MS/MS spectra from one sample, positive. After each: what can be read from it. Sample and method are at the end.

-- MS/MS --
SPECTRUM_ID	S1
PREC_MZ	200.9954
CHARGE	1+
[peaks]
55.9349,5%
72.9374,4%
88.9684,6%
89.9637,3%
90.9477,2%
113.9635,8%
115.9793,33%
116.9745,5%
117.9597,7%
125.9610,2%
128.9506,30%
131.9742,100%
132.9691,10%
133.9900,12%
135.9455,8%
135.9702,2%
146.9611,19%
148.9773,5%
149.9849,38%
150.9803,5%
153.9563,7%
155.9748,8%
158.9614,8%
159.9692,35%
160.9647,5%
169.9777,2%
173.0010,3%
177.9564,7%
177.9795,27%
Likely inorganic or metal-containing ion. Retention 137 s.

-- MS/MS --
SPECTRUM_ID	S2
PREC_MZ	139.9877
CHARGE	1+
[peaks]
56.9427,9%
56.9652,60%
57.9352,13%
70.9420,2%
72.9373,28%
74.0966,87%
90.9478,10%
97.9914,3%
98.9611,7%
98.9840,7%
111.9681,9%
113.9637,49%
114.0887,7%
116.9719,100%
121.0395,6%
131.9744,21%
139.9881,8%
Likely inorganic or metal-containing ion. Retention 137 s.

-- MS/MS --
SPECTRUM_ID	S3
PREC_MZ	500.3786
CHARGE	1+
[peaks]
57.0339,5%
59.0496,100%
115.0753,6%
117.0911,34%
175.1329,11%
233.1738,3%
Likely PPG (8), CC(O)COC(C)COC(C)COC(C)COC(C)COC(C)COC(C)COC(C)CO (C24H50O9, [M+NH4]+). Likely class: Organooxygen compounds. Retention 137 s.
Candidates for C24H50O9 [M+NH4]+, with the chance of each: PPG (8), CC(O)COC(C)COC(C)COC(C)COC(C)COC(C)COC(C)COC(C)CO, p=72%; CC(O)COC(C)COC(C)COC(C)COCC(C)OCC(C)OCC(C)OCC(C)O, p=6%; not listed, p=22%
Peak assignments: 57.0339 C3H5O+; 59.0496 C3H7O+; 115.0753 C6H11O2+; 117.0911 C6H13O2+; 175.1329 C9H19O3+

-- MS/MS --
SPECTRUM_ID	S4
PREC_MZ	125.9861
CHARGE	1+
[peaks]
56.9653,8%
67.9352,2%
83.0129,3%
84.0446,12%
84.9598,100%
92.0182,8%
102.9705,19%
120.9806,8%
Probably not a sample metabolite as such: calcium adduct ion, CaC3H4NO2+. Retention 139 s.

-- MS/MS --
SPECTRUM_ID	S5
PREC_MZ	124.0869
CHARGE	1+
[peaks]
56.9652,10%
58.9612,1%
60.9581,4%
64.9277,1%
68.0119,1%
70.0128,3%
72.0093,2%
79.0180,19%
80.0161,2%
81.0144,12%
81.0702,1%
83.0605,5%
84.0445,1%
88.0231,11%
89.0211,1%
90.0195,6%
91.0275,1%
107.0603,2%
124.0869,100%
Ion formula probably C6H10N3+. Retention 141 s.

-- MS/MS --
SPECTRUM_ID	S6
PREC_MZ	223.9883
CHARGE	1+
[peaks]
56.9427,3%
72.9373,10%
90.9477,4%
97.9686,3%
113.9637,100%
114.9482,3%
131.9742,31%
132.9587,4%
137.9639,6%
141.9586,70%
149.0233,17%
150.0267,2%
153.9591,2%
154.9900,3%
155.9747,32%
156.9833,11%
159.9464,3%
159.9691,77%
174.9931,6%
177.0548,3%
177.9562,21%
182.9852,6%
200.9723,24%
Likely inorganic or metal-containing ion. Retention 142 s.

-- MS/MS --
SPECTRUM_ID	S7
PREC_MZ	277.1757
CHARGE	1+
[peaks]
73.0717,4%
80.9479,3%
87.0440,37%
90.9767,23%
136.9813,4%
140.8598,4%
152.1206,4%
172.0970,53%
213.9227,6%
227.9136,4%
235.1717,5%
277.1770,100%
No confident formula. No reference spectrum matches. Retention 143 s.

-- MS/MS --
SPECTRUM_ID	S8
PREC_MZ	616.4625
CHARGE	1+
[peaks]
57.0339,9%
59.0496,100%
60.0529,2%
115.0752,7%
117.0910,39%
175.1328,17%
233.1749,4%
Likely PPG (10), CC(O)COC(C)COC(C)COC(C)COC(C)COC(C)COC(C)COC(C)COC(C)COC(C)CO (C30H62O11, [M+NH4]+). Retention 143 s.
Candidates for C30H62O11 [M+NH4]+, with the chance of each: PPG (10), CC(O)COC(C)COC(C)COC(C)COC(C)COC(C)COC(C)COC(C)COC(C)COC(C)CO, p=81%; CC(O)COC(C)COC(C)COC(C)COC(C)COCC(C)OCC(C)OCC(C)OCC(C)OCC(C)O, p=6%; not listed, p=13%
Peak assignments: 57.0339 C3H5O+; 59.0496 C3H7O+; 115.0752 C6H11O2+; 117.0910 C6H13O2+; 175.1328 C9H19O3+

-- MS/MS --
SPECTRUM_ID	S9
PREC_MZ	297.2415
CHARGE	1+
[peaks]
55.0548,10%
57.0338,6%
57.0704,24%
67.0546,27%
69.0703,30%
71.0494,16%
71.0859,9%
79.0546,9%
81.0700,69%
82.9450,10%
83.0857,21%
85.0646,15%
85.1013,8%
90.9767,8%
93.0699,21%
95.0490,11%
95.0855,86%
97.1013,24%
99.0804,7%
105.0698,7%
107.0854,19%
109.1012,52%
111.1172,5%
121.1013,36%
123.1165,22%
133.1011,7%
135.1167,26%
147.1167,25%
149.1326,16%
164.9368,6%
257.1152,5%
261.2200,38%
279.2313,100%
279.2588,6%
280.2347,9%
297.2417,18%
Tentatively the lipid FA 18:1;O2 (C18H34O4, [M+H-H2O]+). Retention 145 s.
Peak assignments: 55.0548 C4H7+; 57.0338 C3H5O+; 57.0704 C4H9+; 67.0546 C5H7+; 69.0703 C5H9+; 71.0494 C4H7O+; 71.0859 C5H11+; 79.0546 C6H7+; 81.0700 C6H9+; 83.0857 C6H11+; 85.0646 C5H9O+; 85.1013 C6H13+; 93.0699 C7H9+; 95.0490 C6H7O+; 95.0855 C7H11+; 97.1013 C7H13+; 99.0804 C6H11O+ loss of C12H22O2; 105.0698 C8H9+ loss of C10H24O3; 107.0854 C8H11+ loss of C10H22O3; 109.1012 C8H13+ loss of C10H20O3; 111.1172 C8H15+ loss of C10H18O3; 121.1013 C9H13+ loss of C9H20O3; 123.1165 C9H15+ loss of C9H18O3; 133.1011 C10H13+ loss of C8H20O3; 135.1167 C10H15+ loss of C8H18O3; 147.1167 C11H15+ loss of C7H18O3; 149.1326 C11H17+ loss of C7H16O3; 261.2200 C18H29O+ loss of 2 H2O; 279.2313 C18H31O2+ loss of H2O; 297.2417 precursor

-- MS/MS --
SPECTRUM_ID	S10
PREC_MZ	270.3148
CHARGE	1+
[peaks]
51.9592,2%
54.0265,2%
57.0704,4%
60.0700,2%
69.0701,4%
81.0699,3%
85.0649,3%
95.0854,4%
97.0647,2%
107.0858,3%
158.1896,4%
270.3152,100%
The ion is C18H40N+. Retention 145 s.

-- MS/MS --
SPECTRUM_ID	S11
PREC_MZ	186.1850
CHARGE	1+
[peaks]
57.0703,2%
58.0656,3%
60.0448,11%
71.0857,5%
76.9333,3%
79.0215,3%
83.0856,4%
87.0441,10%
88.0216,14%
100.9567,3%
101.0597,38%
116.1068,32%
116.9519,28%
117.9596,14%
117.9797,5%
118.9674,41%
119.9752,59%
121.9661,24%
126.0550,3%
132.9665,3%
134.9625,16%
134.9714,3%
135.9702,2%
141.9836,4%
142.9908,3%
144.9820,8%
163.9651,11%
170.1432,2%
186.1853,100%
C11H24NO+; most likely C11H23NO as [M+H]+. No structure assigned. Much of the strong signal is not assigned to this ion. Retention 148 s.

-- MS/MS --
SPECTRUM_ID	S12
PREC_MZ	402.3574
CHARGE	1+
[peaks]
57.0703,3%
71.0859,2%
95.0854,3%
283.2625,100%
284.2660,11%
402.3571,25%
Likely 2-hexadecanoyloxyethyl-bis(2-hydroxyethyl)-methylazanium, CCCCCCCCCCCCCCCC(=O)OCC[N+](C)(CCO)CCO or a close isomer (C23H48NO4, [M]+). Retention 150 s.
Candidates, with the chance of each: 2-hexadecanoyloxyethyl-bis(2-hydroxyethyl)-methylazanium, CCCCCCCCCCCCCCCC(=O)OCC[N+](C)(CCO)CCO as [M]+, p=70%; 2-[2-[2-(methylamino)ethoxy]ethoxy]ethyl hexadecanoate, CCCCCCCCCCCCCCCC(=O)OCCOCCOCCNC as [M+H]+, p=5%; not listed, p=25%
Peak assignments: 283.2625 C18H35O2+ loss of C5H13NO2; 402.3571 precursor

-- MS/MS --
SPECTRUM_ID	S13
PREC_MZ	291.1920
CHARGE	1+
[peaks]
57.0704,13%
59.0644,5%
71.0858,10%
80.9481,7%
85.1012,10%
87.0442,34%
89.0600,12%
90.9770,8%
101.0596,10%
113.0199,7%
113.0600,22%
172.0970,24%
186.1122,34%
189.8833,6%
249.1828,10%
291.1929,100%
Precursor loses C2H2O to 249.1828. No confident formula. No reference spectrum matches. Retention 150 s.

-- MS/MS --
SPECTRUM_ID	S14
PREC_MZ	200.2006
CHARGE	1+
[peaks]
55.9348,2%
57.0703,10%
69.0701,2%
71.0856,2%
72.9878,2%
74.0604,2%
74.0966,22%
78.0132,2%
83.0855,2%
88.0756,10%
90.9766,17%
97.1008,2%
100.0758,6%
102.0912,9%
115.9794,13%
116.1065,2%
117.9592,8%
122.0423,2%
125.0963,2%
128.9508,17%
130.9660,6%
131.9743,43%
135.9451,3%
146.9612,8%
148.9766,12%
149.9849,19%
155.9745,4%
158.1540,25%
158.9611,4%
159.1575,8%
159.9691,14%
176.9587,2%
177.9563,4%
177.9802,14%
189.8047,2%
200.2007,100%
C12H26NO+; most likely C12H25NO as [M+H]+. No structure assigned. Retention 150 s.

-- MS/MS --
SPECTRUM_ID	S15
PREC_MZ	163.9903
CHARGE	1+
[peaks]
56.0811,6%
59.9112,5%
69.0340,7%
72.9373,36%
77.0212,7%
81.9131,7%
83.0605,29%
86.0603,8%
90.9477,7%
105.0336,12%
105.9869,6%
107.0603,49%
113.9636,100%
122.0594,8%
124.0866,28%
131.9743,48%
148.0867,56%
Probably not a sample metabolite as such: iron adduct ion, FeC5H6N3+. Retention 151 s.

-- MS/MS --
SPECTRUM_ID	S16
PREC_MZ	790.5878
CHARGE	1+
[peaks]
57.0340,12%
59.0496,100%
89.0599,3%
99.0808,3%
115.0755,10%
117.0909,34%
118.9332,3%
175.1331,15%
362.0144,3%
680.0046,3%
Likely CC(O)COC(C)COC(C)COC(C)COC(C)COC(C)COC(C)COC(C)COC(C)COC(C)COC(C)COC(C)COC(C)CO (C39H80O14, [M+NH4]+). Retention 152 s.
Candidates for C39H80O14 [M+NH4]+, with the chance of each: CC(O)COC(C)COC(C)COC(C)COC(C)COC(C)COC(C)COC(C)COC(C)COC(C)COC(C)COC(C)COC(C)CO, p=77%; not listed, p=23%
Peak assignments: 57.0340 C3H5O+; 59.0496 C3H7O+; 115.0755 C6H11O2+; 117.0909 C6H13O2+; 175.1331 C9H19O3+

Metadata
Acquired on: Q Exactive
Run type: blank
Dataset: SEED - Fpr1
